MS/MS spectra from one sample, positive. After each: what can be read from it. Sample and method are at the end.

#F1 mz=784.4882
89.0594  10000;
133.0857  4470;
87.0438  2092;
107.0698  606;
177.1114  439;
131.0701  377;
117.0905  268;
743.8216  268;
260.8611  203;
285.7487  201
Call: [M+NH4]+ of C34H70O18, probably HO-PEG17-OH, OCCOCCOCCOCCOCCOCCOCCOCCOCCOCCOCCOCCOCCOCCOCCOCCOCCO. Elutes at 8.2 min.
Annotated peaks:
87.0438 = C4H7O2+
89.0594 = C4H9O2+
107.0698 = C4H11O3+
133.0857 = C6H13O3+
177.1114 = C8H17O4+
Candidates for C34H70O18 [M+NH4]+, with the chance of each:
HO-PEG17-OH, OCCOCCOCCOCCOCCOCCOCCOCCOCCOCCOCCOCCOCCOCCOCCOCCOCCO 0.86
none of these 0.14

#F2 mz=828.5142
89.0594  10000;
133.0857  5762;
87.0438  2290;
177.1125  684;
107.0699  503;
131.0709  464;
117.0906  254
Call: [M+NH4]+ of C36H74O19; best candidate, uncertain: OCCOCCOCCOCCOCCOCCOCCOCCOCCOCCOCCOCCOCCOCCOCCOCCOCCOCCO. Elutes at 8.5 min.
Annotated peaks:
87.0438 = C4H7O2+
89.0594 = C4H9O2+
107.0699 = C4H11O3+
131.0709 = C6H11O3+
133.0857 = C6H13O3+
177.1125 = C8H17O4+
Candidates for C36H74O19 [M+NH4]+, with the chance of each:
OCCOCCOCCOCCOCCOCCOCCOCCOCCOCCOCCOCCOCCOCCOCCOCCOCCOCCO 0.70
none of these 0.30

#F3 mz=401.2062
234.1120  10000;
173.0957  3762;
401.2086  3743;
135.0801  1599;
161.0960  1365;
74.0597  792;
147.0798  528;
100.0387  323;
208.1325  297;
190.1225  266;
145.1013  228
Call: C22H29N2O5+; most likely C22H28N2O5 as [M+H]+. No structure assigned. Elutes at 8.6 min.
Annotated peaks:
74.0597 = C3H8NO+
135.0801 = C9H11O+
147.0798 = C10H11O+
161.0960 = C11H13O+
173.0957 = C12H13O+
234.1120 = C13H16NO3+
401.2086 = precursor
Candidates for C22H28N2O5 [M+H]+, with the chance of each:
CC(Cc1ccc(OCC2CNC(=O)O2)cc1)NCC(O)COc1ccccc1 (in silico) 0.20
none of these 0.80

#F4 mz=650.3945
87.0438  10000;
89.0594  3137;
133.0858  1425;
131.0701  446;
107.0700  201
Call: [M+NH4]+ of C28H56O15, probably CC(=O)OCCOCCOCCOCCOCCOCCOCCOCCOCCOCCOCCOCCOCCO. Class: Carboxylic acids and derivatives. Elutes at 8.7 min.
Annotated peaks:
87.0438 = C4H7O2+
89.0594 = C4H9O2+
131.0701 = C6H11O3+
133.0858 = C6H13O3+
Candidates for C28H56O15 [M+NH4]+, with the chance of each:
CC(=O)OCCOCCOCCOCCOCCOCCOCCOCCOCCOCCOCCOCCOCCO 0.75
none of these 0.25

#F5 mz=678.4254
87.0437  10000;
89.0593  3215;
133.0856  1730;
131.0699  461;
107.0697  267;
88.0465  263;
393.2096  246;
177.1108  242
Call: C30H64NO15+; most likely C30H60O15 as [M+NH4]+. No structure assigned. Elutes at 8.7 min.
Annotated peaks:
87.0437 = C4H7O2+
89.0593 = C4H9O2+
131.0699 = C6H11O3+
133.0856 = C6H13O3+
Candidates, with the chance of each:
C=COCCOCCOCCOCCOCCOCCOCCOCCOCCOCCOCCOCCOCCOCCO as [M+NH4]+ 0.17
CCOCCOCCOCCOCCOCCOCCOCCOCCOCCOCCOCCOCCOCCOC(C)=O as [M+NH4]+ (in silico) 0.11
NCCOCCOCCOCCOCCOCCOCCOCCOCCOCCOCCOCCOCCOCCOCCO as [M+H]+ 0.08
CC(C)(C)OC(=O)COCCOCCOCCOCCOCCOCCOCCOCCOCCOCCOCCOCCO as [M+NH4]+ 0.03
none of these 0.61

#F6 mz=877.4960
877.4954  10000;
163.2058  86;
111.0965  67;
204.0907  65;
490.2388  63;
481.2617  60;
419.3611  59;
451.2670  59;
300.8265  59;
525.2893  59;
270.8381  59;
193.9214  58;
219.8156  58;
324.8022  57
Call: Ion formula probably C38H78NaO20+. Another ion of the same compound would help confirm this. Elutes at 8.7 min.

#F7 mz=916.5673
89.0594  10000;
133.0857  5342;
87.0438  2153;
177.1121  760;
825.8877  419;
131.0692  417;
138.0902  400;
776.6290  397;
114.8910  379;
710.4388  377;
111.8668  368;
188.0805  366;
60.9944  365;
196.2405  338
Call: [M+NH4]+ of C40H82O21, probably OCCOCCOCCOCCOCCOCCOCCOCCOCCOCCOCCOCCOCCOCCOCCOCCOCCOCCOCCOCCO. Class: Organooxygen compounds. Elutes at 9.0 min.
Annotated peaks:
87.0438 = C4H7O2+
89.0594 = C4H9O2+
131.0692 = C6H11O3+
133.0857 = C6H13O3+
177.1121 = C8H17O4+
Candidates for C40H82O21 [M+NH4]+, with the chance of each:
OCCOCCOCCOCCOCCOCCOCCOCCOCCOCCOCCOCCOCCOCCOCCOCCOCCOCCOCCOCCO 0.75
none of these 0.25

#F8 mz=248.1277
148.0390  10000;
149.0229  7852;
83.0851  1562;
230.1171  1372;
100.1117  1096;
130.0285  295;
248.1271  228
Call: [M+H]+ of C14H17NO3, probably 2-(cyclohexylcarbamoyl)benzoic acid, O=C(O)c1ccccc1C(=O)NC1CCCCC1. Elutes at 9.2 min.
Annotated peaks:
83.0851 = C6H11+
100.1117 = C6H14N+
148.0390 = C8H6NO2+
149.0229 = C8H5O3+
230.1171 = C14H16NO2+
248.1271 = precursor
Candidates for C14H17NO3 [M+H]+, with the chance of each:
2-(cyclohexylcarbamoyl)benzoic acid, O=C(O)c1ccccc1C(=O)NC1CCCCC1 0.76
none of these 0.24

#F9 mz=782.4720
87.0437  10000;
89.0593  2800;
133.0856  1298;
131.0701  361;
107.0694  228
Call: Ion formula probably C34H72NO18+. Elutes at 9.4 min.
Annotated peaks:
87.0437 = C4H7O2+
89.0593 = C4H9O2+
133.0856 = C6H13O3+
Candidates, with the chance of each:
CC(=O)OCCOCCOCCOCCOCCOCCOCCOCCOCCOCCOCCOCCOCCOCCOCCOCCO as [M+NH4]+ 0.46
NOCCOCCOCCOCCOCCOCCOCCOCCOCCOCCOCCOCCOCCOCCOCCOCCOCCO as [M+H]+ 0.04
none of these 0.50

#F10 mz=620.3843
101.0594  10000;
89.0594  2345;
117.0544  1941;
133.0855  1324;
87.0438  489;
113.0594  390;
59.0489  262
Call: [M+NH4]+ of C27H54O14; best candidate, uncertain: CCOC(=O)CCOCCOCCOCCOCCOCCOCCOCCOCCOCCOCCOCCO. Elutes at 9.5 min.
Annotated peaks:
87.0438 = C4H7O2+
89.0594 = C4H9O2+
101.0594 = C5H9O2+
117.0544 = C5H9O3+
133.0855 = C6H13O3+
Candidates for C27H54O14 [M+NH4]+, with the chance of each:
CCOC(=O)CCOCCOCCOCCOCCOCCOCCOCCOCCOCCOCCOCCO 0.52
CCC(=O)OCCOCCOCCOCCOCCOCCOCCOCCOCCOCCOCCOCCO (in silico) 0.03
none of these 0.45

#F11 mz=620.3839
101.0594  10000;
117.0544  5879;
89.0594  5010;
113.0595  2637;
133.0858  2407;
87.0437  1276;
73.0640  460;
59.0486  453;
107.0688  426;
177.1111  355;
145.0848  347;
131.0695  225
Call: [M+NH4]+ of C27H54O14; best candidate, uncertain: CCOC(=O)CCOCCOCCOCCOCCOCCOCCOCCOCCOCCOCCOCCO. Elutes at 9.5 min.
Annotated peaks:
59.0486 = C3H7O+
73.0640 = C4H9O+
87.0437 = C4H7O2+
89.0594 = C4H9O2+
101.0594 = C5H9O2+
113.0595 = C6H9O2+
117.0544 = C5H9O3+
133.0858 = C6H13O3+
Candidates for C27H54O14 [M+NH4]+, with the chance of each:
CCOC(=O)CCOCCOCCOCCOCCOCCOCCOCCOCCOCCOCCOCCO 0.50
CCC(=O)OCCOCCOCCOCCOCCOCCOCCOCCOCCOCCOCCOCCO (in silico) 0.03
none of these 0.47

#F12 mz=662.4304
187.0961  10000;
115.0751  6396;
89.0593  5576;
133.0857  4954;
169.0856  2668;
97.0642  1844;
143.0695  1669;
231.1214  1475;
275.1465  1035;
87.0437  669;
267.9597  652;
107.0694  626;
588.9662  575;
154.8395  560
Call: C30H64NO14+; most likely C30H60O14 as [M+NH4]+. No structure assigned. A better scan would help confirm this. Elutes at 9.6 min.
Annotated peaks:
87.0437 = C4H7O2+
89.0593 = C4H9O2+
97.0642 = C6H9O+
107.0694 = C4H11O3+
115.0751 = C6H11O2+
133.0857 = C6H13O3+
143.0695 = C7H11O3+
169.0856 = C9H13O3+
187.0961 = C9H15O4+
231.1214 = C11H19O5+

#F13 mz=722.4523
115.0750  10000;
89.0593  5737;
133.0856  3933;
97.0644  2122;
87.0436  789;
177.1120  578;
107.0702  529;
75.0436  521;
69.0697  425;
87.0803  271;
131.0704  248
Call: C32H68NO16+; most likely C32H64O16 as [M+NH4]+. No structure assigned. Elutes at 9.8 min.
Annotated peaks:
69.0697 = C5H9+
75.0436 = C3H7O2+
87.0436 = C4H7O2+
89.0593 = C4H9O2+
97.0644 = C6H9O+
107.0702 = C4H11O3+
115.0750 = C6H11O2+
133.0856 = C6H13O3+
177.1120 = C8H17O4+
Candidates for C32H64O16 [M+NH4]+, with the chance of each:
CC(C)(C)OC(=O)COCCOCCOCCOCCOCCOCCOCCOCCOCCOCCOCCOCCOCCO 0.09
C=COCCOCCOCCOCCOCCOCCOCCOCCOCCOCCOCCOCCOCCOCCOCCO 0.04
O=C(O)CCCCCOCCOCCOCCOCCOCCOCCOCCOCCOCCOCCOCCOCCOCCO (in silico) 0.03
none of these 0.84

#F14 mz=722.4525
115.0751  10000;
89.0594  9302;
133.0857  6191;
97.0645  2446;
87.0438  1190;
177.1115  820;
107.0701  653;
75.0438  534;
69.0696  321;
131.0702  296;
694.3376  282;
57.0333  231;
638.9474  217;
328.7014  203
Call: C32H68NO16+; most likely C32H64O16 as [M+NH4]+. No structure assigned. Elutes at 9.9 min.
Annotated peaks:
75.0438 = C3H7O2+
87.0438 = C4H7O2+
89.0594 = C4H9O2+
97.0645 = C6H9O+
107.0701 = C4H11O3+
115.0751 = C6H11O2+
133.0857 = C6H13O3+
177.1115 = C8H17O4+
Candidates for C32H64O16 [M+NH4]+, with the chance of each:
CC(C)(C)OC(=O)COCCOCCOCCOCCOCCOCCOCCOCCOCCOCCOCCOCCOCCO 0.09
C=COCCOCCOCCOCCOCCOCCOCCOCCOCCOCCOCCOCCOCCOCCOCCO 0.04
O=C(O)CCCCCOCCOCCOCCOCCOCCOCCOCCOCCOCCOCCOCCOCCOCCO (in silico) 0.03
none of these 0.84

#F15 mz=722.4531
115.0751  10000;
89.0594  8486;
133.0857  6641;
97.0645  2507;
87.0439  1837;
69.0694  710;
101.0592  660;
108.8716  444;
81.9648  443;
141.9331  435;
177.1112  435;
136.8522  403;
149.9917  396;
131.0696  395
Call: C32H68NO16+; most likely C32H64O16 as [M+NH4]+. No structure assigned. Elutes at 9.9 min.
Annotated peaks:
69.0694 = C5H9+
87.0439 = C4H7O2+
89.0594 = C4H9O2+
97.0645 = C6H9O+
101.0592 = C5H9O2+
115.0751 = C6H11O2+
133.0857 = C6H13O3+
177.1112 = C8H17O4+
Candidates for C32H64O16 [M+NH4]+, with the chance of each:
CC(C)(C)OC(=O)COCCOCCOCCOCCOCCOCCOCCOCCOCCOCCOCCOCCOCCO 0.09
C=COCCOCCOCCOCCOCCOCCOCCOCCOCCOCCOCCOCCOCCOCCOCCO 0.04
O=C(O)CCCCCOCCOCCOCCOCCOCCOCCOCCOCCOCCOCCOCCOCCOCCO (in silico) 0.03
none of these 0.84

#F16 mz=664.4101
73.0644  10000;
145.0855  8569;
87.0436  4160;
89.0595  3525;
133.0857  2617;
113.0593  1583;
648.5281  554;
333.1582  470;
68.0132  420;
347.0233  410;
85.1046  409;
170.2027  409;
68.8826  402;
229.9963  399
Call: Ion formula probably C29H62NO15+. Elutes at 10.0 min.
Annotated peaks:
73.0644 = C4H9O+
87.0436 = C4H7O2+
89.0595 = C4H9O2+
113.0593 = C6H9O2+
133.0857 = C6H13O3+
145.0855 = C7H13O3+
Candidates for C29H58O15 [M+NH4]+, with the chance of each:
CC1(C)OCC(COCOCCOCCOCCOCCOCCOCCOCCOCCOCCOCCOCCO)O1 0.16
none of these 0.84

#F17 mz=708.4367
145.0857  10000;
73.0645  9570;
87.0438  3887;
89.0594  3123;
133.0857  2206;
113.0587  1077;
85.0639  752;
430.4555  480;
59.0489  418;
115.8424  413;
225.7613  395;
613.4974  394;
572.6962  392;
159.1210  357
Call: Ranked ion formulas (unconfirmed): C31H66NO16+, score 0.38. Fragments with one fitting formula: 145.0857 C7H13O3+, 133.0857 C6H13O3+, 89.0594 C4H9O2+, 87.0438 C4H7O2+, 73.0645 C4H9O+. Possible markers: 133.0857 (polyethylene glycol unit), 89.0594 (polyethylene glycol unit). Elutes at 10.2 min.

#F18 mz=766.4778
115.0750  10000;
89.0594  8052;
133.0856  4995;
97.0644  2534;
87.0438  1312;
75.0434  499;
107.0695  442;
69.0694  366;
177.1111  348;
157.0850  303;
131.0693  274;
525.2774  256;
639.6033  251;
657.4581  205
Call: Fragments with one fitting formula: 133.0856 C6H13O3+, 115.0750 C6H11O2+, 97.0644 C6H9O+, 89.0594 C4H9O2+, 87.0438 C4H7O2+. Possible markers: 133.0856 (polyethylene glycol unit), 89.0594 (polyethylene glycol unit). Elutes at 10.3 min.

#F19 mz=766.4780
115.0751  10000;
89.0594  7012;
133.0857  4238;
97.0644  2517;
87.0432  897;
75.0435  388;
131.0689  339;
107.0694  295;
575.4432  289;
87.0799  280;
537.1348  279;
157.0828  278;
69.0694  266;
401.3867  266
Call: Fragments with one fitting formula: 133.0857 C6H13O3+, 115.0751 C6H11O2+, 97.0644 C6H9O+, 89.0594 C4H9O2+. Possible markers: 133.0857 (polyethylene glycol unit), 89.0594 (polyethylene glycol unit). Elutes at 10.3 min.

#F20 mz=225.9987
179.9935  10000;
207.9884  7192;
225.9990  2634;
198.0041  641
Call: [M+H]+ of C9H7NO2S2, probably 2-(1,3-benzothiazol-2-ylsulfanyl)acetic acid, O=C(O)CSc1nc2ccccc2s1. Class: Benzothiazoles. Elutes at 10.6 min.
Annotated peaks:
179.9935 = C8H6NS2+
198.0041 = C8H8NOS2+
207.9884 = C9H6NOS2+
225.9990 = precursor
Candidates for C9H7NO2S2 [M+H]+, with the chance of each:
2-(1,3-benzothiazol-2-ylsulfanyl)acetic acid, O=C(O)CSc1nc2ccccc2s1 0.79
none of these 0.21

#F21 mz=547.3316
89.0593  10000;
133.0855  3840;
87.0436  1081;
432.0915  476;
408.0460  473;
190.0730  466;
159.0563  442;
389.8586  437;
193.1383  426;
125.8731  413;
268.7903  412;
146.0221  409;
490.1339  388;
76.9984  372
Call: Ion formula probably C24H51O13+. The call may need more than this one scan. Elutes at 10.7 min.
Annotated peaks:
87.0436 = C4H7O2+
89.0593 = C4H9O2+
133.0855 = C6H13O3+
Candidates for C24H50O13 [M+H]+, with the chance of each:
dodecaethylene glycol, OCCOCCOCCOCCOCCOCCOCCOCCOCCOCCOCCOCCO 0.35
none of these 0.65

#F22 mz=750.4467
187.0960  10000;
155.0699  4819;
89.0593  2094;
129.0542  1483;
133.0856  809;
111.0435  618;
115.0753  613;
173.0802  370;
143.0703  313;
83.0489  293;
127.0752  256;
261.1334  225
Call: C33H68NO17+; most likely C33H64O17 as [M+NH4]+. No structure assigned. Elutes at 11.0 min.
Annotated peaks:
89.0593 = C4H9O2+
111.0435 = C6H7O2+
115.0753 = C6H11O2+
129.0542 = C6H9O3+
133.0856 = C6H13O3+
155.0699 = C8H11O3+
187.0960 = C9H15O4+
Candidates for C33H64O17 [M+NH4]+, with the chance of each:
COC(=O)CCCCC(=O)OCCOCCOCCOCCOCCOCCOCCOCCOCCOCCOCCOCCOCCO (in silico) 0.15
COCCOCCOCCOCCOCCOCCOCCOCCOCCOCCOCCOCCOCCOC(=O)CCCCC(=O)O (in silico) 0.04
none of these 0.81

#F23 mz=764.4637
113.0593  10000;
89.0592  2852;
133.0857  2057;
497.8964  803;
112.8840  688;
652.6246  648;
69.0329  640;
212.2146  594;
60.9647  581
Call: [M+NH4]+ of C34H66O17; best candidate, uncertain: C=C(C)C(=O)OCCOCCOCCOCCOCCOCCOCCOCCOCCOCCOCCOCCOCCOCCOCCO. Elutes at 11.1 min.
Annotated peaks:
69.0329 = C4H5O+
89.0592 = C4H9O2+
113.0593 = C6H9O2+
133.0857 = C6H13O3+
Candidates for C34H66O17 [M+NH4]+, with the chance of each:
C=C(C)C(=O)OCCOCCOCCOCCOCCOCCOCCOCCOCCOCCOCCOCCOCCOCCOCCO 0.61
none of these 0.39

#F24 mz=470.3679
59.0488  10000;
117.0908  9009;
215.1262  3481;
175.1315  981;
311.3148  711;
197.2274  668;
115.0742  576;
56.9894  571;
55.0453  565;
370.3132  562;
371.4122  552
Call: C23H52NO8+; most likely C23H48O8 as [M+NH4]+. No structure assigned. Class: Organooxygen compounds. A better scan would help confirm this. Elutes at 11.5 min.
Annotated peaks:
59.0488 = C3H7O+
115.0742 = C6H11O2+
117.0908 = C6H13O2+
175.1315 = C9H19O3+
Candidates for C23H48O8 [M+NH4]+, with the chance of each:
CCOC(C)COC(C)COC(C)COC(C)COC(C)COC(C)COC(C)CO 0.19
CCOCC(C)OCC(C)OCC(C)OCC(C)OCC(C)OCC(C)OCC(C)O 0.12
none of these 0.69

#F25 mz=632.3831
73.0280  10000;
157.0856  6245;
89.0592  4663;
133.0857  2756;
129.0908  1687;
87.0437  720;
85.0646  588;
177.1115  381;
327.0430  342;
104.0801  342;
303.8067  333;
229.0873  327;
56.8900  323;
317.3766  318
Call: Ion formula probably C28H58NO14+. The call may need more than this one scan. Elutes at 12.0 min.
Annotated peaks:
73.0280 = C3H5O2+
85.0646 = C5H9O+
87.0437 = C4H7O2+
89.0592 = C4H9O2+
129.0908 = C7H13O2+
133.0857 = C6H13O3+
157.0856 = C8H13O3+
Candidates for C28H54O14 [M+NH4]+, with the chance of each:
CCCCCC(=O)OCCOCCOCCOCCOCCOCCOCCOCCOCCOCCOCC(=O)O 0.30
none of these 0.70

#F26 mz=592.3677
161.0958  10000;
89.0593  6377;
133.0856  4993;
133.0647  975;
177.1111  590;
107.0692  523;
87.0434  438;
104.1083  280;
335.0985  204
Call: Ranked ion formulas (unconfirmed): C29H54NO11+, score 0.75. Assuming C29H54NO11+: main product ions: 177.1111 C8H17O4+, 161.0958 C11H13O+, 133.0856 C6H13O3+, 133.0647 C9H9O+, 107.0692 C4H11O3+, 89.0593 C4H9O2+, 87.0434 C4H7O2+. Elutes at 12.0 min.

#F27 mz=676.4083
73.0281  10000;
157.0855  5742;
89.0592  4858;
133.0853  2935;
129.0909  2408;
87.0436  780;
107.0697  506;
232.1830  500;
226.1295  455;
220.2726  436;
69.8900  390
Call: Fragments with one fitting formula: 157.0855 C8H13O3+, 133.0853 C6H13O3+, 129.0909 C7H13O2+, 107.0697 C4H11O3+, 89.0592 C4H9O2+, 87.0436 C4H7O2+, 73.0281 C3H5O2+. Possible markers: 133.0853 (polyethylene glycol unit), 89.0592 (polyethylene glycol unit). Elutes at 12.1 min.

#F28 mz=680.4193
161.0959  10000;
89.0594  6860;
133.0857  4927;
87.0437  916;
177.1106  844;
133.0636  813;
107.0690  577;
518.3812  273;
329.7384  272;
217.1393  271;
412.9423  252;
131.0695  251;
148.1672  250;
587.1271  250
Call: Fragments with one fitting formula: 133.0857 C6H13O3+, 89.0594 C4H9O2+, 87.0437 C4H7O2+. Possible markers: 133.0857 (polyethylene glycol unit), 89.0594 (polyethylene glycol unit). Elutes at 12.3 min.

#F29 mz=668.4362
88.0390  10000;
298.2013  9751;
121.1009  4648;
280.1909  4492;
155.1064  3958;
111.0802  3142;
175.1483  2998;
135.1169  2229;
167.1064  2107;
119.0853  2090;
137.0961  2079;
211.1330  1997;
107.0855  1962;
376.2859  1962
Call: Ion formula probably C36H62NO10+. Elutes at 12.4 min.
Annotated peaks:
88.0390 = C3H6NO2+
107.0855 = C8H11+
111.0802 = C7H11O+
119.0853 = C9H11+
121.1009 = C9H13+
135.1169 = C10H15+
137.0961 = C9H13O+
155.1064 = C9H15O2+
167.1064 = C10H15O2+
175.1483 = C13H19+
211.1330 = C12H19O3+
280.1909 = C16H26NO3+
298.2013 = C16H28NO4+

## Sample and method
Source given for the study: environmental samples
Mass spectrometer: Q Exactive
Study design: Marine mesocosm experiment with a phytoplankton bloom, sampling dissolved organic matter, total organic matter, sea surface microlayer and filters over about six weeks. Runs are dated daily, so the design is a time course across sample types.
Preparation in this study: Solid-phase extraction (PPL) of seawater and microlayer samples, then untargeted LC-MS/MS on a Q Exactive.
Material: sea surface microlayer
Setting: seaspray mesocosm
Extract: solid-phase extraction (PPL)
Project: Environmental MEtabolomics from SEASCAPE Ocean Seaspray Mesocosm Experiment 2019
